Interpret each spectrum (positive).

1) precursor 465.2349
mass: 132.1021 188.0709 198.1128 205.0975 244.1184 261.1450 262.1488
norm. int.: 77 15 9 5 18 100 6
ion: [C6H14NO2+] [C11H10NO2+] [C10H16NO3+] [C11H13N2O2+] [C11H18NO5+] [C11H21N2O5+] -
Ion formula probably C22H33N4O7+. RT = 64 s

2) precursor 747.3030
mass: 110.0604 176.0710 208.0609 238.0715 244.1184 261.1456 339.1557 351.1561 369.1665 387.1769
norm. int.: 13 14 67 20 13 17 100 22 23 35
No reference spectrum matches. Formula: undetermined. Fragments with one fitting formula: 110.0604 C6H8NO+. RT = 70 s

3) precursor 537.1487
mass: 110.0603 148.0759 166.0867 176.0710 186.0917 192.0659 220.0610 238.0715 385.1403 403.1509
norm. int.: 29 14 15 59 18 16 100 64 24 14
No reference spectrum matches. Formula: undetermined. Fragments with one fitting formula: 110.0603 C6H8NO+. RT = 80 s

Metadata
Organism or sample type: Streptomyces sp.
Instrument: Q Exactive
Time: 14 days
Material: culture extract
Medium: ISP-2 agar
Method: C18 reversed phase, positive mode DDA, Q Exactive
Extract: methanol
Dataset: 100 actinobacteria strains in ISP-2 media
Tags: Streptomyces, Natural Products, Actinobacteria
